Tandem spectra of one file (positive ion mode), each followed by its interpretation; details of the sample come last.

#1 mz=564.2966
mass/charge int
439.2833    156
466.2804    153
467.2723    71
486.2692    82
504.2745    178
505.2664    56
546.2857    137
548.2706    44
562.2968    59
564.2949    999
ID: Ion C28H47NNaO7S+, likely [M+Na]+ of C28H47NO7S; structure open. Another ion of the same compound would help confirm this. tR 1208 s.
Peak formulas, by exact mass: 486.2692 = C28H40NO4S+ | 546.2857 = C28H45NNaO6S+ | 564.2949 = precursor

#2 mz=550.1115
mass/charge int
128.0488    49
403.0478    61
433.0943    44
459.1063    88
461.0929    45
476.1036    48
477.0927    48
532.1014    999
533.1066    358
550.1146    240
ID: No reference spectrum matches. Ranked ion formulas (unconfirmed): C26H20N3O11+, score 0.48. Losses from the precursor: H2O to 532.1014. tR 1214 s.

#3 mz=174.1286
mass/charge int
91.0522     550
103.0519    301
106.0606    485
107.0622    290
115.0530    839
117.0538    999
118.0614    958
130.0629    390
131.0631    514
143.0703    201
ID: Ion formula probably C12H16N+. Much of the strong signal is not assigned to this ion. tR 1218 s.

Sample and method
Species: Bacteria (unidentified marine isolate)
Acquired on: micrOTOF-Q II
Preparation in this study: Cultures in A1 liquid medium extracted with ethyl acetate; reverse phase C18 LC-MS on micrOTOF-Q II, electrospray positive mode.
Run details: insecticidal activity class: C; material: bacterial culture extract; medium: A1 liquid medium; extract: ethyl acetate; method: C18 reverse phase, ESI positive, micrOTOF-Q II
Dataset: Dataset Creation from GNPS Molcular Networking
